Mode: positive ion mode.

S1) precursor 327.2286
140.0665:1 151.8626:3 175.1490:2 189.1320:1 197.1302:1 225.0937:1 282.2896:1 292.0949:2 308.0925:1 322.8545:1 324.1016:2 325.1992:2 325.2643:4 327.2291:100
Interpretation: Best ion formula, uncertain: C20H32NaO2+. A better scan would help confirm this. RT = 7.0 min

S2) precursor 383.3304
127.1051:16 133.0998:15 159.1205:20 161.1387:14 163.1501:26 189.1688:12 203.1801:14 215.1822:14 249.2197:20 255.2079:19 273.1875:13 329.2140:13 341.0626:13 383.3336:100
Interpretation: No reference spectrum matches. No formula scored well. Low-mass fragments fit 161.1387 C6H17N4O+, 133.0998 C10H13+. RT = 7.5 min

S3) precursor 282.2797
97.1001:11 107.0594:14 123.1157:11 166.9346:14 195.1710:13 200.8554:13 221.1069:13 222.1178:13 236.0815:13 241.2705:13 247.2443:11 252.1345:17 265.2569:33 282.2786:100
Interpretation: Ion formula C18H36NO+; adduct and structure open. A better scan would help confirm this. RT = 6.8 min

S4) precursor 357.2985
83.0739:13 95.0855:21[C7H11+] 107.0842:16[C8H11+] 121.0981:17 149.1251:11 153.1244:11 157.1231:14 163.1479:14[C12H19+] 177.1653:20 265.2503:100[C18H33O+] 266.2523:24 282.8569:11 339.2856:16[C21H39O3+] 355.2471:19
Interpretation: Ion C21H41O4+, likely [M+H]+ of C21H40O4; structure open. Class: Glycerolipids. (p = 0.92). RT = 7.1 min

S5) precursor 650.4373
86.0954:6[C5H12N+] 184.0723:100[C5H15NO4P+] 650.4382:57[C33H65NO9P+ precursor]
Interpretation: Likely the lipid PC 25:1;O (C33H64NO9P, [M+H]+). (p = 0.74). RT = 6.0 min

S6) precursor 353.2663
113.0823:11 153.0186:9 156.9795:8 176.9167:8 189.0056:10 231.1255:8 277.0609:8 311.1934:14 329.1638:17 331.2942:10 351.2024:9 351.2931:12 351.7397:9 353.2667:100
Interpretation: Ion formula C19H38NaO4+; adduct and structure open. Another ion of the same compound would help confirm this. RT = 6.7 min

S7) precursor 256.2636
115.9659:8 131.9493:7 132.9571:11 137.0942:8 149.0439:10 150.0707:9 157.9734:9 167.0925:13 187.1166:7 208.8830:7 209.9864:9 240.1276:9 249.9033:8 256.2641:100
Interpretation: Best ion formula, uncertain: C16H34NO+. A better scan would help confirm this. RT = 6.5 min

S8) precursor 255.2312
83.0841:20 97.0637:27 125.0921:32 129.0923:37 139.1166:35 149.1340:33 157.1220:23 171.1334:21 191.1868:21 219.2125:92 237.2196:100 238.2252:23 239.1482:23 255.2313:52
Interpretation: Ion formula C16H31O2+; adduct and structure open. RT = 6.7 min

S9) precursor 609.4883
91.0540:11[C7H7+] 95.0836:14 123.1164:11[C9H15+] 137.1314:14[C10H17+] 149.0971:10 187.1519:10 193.1251:10 207.1400:10 221.1506:20 223.1672:10[C14H23O2+] 287.2346:11[C20H31O+] 305.2460:100[C20H33O2+] 306.2518:27 609.4801:25[C40H65O4+ precursor]
Interpretation: Best ion formula, uncertain: C40H65O4+. (p = 0.88). RT = 7.0 min

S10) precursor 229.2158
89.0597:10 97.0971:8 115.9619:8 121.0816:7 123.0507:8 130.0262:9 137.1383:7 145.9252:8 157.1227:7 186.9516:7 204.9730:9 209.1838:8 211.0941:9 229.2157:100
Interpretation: Best ion formula, uncertain: C14H29O2+. RT = 6.3 min

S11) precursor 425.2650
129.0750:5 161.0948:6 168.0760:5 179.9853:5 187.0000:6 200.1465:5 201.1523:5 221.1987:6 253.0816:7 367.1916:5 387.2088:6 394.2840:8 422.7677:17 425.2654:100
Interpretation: Best ion formula, uncertain: C25H38NaO4+. Another ion of the same compound would help confirm this. RT = 6.1 min

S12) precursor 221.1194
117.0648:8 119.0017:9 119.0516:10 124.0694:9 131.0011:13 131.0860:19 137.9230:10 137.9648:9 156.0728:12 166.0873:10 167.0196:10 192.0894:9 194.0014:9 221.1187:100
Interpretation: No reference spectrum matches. No formula scored well. RT = 6.1 min

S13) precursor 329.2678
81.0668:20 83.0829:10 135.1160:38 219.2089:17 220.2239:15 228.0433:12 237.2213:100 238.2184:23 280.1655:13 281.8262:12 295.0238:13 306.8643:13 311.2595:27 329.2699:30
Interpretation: Likely the lipid MG 16:1 (C19H36O4, [M+H]+). RT = 5.9 min

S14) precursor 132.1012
74.9360:11 86.0959:100[C5H12N+] 90.9473:14 91.0549:8 97.0068:22 103.0921:7 107.0113:24 111.0160:13 113.9542:6 115.9569:11 132.1020:71[C6H14NO2+ precursor]
Interpretation: [M+H]+ of C6H13NO2; a weak lead is Leucine, CC(C)CC(N)C(=O)O or something close to it. Class: Carboxylic acids and derivatives. A better scan would help confirm this. (p = 0.56). RT = 6.1 min.
Candidates for C6H13NO2 [M+H]+, with the chance of each: Leucine, CC(C)CC(N)C(=O)O: 56% | Isoleucine, CCC(C)C(N)C(=O)O: 6% | not listed: 38%

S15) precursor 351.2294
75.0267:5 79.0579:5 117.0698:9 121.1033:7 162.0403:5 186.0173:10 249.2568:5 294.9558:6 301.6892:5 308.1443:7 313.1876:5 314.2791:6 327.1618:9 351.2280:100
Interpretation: Ion formula C22H32NaO2+; adduct and structure open. Another ion of the same compound would help confirm this. RT = 6.8 min

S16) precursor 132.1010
86.0963:79[C5H12N+] 100.0165:10 110.0159:10 111.0207:7 113.9479:4 115.9584:5 120.9654:6 121.9678:7 128.9653:5 132.1012:100[C6H14NO2+ precursor]
Interpretation: Ion C6H14NO2+, likely [M+H]+ of C6H13NO2; structure open. Class: Carboxylic acids and derivatives. A better scan would help confirm this. (p = 0.90). RT = 6.6 min.
Candidates for C6H13NO2 [M+H]+, with the chance of each: Isoleucine, CCC(C)C(N)C(=O)O: 18% | Leucine, CC(C)CC(N)C(=O)O: 4% | not listed: 78%

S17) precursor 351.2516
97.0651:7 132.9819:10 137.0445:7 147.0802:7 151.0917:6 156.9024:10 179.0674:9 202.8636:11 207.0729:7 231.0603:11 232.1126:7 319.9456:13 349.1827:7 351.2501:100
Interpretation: Ion formula C19H36NaO4+; adduct and structure open. Another ion of the same compound would help confirm this. RT = 5.9 min

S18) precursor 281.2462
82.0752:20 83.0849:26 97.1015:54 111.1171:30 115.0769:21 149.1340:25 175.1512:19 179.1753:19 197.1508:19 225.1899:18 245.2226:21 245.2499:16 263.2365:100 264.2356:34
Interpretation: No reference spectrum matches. No formula scored well. Low-mass fragments fit 111.1171 C8H15+, 97.1015 C7H13+, 83.0849 C6H11+. RT = 7.1 min

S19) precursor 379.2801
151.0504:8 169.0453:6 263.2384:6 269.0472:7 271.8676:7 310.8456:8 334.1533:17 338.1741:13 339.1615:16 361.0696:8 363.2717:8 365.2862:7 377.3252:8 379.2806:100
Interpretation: Ion formula C21H40NaO4+; adduct and structure open. Another ion of the same compound would help confirm this. RT = 7.1 min

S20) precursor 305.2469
121.1012:5[C9H13+] 133.0998:4[C10H13+] 135.1158:5[C10H15+] 147.1155:5[C11H15+] 149.0960:4[C10H13O+] 151.1478:4[C11H19+] 163.1492:4 207.1369:5[C13H19O2+] 221.1532:10[C14H21O2+] 235.1669:4[C15H23O2+] 269.2247:5[C20H29+] 287.2377:16 288.2394:5 305.2472:100[C20H33O2+ precursor]
Interpretation: Ion formula C20H33O2+; adduct and structure open. Class: Fatty Acyls. (p = 1.00). RT = 7.0 min

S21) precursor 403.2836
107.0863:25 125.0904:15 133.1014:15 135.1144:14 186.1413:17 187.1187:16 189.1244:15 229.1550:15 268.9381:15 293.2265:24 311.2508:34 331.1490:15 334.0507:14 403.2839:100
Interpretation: Best ion formula, uncertain: C25H39O4+. A better scan would help confirm this. Some main peaks are unassigned, so the spectrum may be mixed. RT = 6.1 min

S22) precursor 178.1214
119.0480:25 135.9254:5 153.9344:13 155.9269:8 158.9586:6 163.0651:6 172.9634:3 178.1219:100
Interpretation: Ion formula C11H16NO+; adduct and structure open. A better scan would help confirm this. RT = 7.1 min

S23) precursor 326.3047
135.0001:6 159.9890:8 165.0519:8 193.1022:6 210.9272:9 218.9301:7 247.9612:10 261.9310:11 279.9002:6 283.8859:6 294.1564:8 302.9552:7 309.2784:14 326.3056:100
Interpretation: Ion formula C20H40NO2+; adduct and structure open. RT = 6.2 min

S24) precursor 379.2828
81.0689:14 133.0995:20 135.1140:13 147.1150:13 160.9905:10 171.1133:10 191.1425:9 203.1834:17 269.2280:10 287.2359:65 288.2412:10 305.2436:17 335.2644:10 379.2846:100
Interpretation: Ion formula C23H39O4+; adduct and structure open. RT = 6.2 min

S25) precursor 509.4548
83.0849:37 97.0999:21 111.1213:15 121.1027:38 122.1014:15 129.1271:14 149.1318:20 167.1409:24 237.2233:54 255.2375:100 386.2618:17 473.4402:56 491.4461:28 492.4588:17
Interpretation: Best ion formula, uncertain: C32H61O4+. Some main peaks are unassigned, so the spectrum may be mixed. RT = 6.7 min

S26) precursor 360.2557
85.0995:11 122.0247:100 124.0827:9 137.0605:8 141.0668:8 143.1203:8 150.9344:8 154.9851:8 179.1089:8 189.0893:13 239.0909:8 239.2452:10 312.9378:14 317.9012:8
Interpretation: Best ion formula, uncertain: C19H38NO3S+. RT = 6.7 min

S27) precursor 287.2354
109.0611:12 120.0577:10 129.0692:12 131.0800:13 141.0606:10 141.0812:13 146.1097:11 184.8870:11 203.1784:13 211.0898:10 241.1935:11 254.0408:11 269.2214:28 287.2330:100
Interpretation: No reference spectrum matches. No formula scored well. Mass differences fit C2H6O to 241.1935. Low-mass fragments fit 129.0692 C10H9+. RT = 7.0 min

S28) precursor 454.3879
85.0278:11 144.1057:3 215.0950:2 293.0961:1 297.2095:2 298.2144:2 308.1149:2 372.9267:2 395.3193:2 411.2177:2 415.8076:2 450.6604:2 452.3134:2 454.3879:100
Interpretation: Best ion formula, uncertain: C27H52NO4+. RT = 6.1 min

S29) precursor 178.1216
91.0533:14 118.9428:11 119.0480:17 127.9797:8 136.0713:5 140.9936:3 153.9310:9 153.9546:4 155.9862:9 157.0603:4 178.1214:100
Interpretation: Ion formula C11H16NO+; adduct and structure open. RT = 6.4 min

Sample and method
Source: Mus musculus
Mass spectrometer: Bruker impact HD (Q-TOF)
Sample: time: embryonic day 15.5
Dataset: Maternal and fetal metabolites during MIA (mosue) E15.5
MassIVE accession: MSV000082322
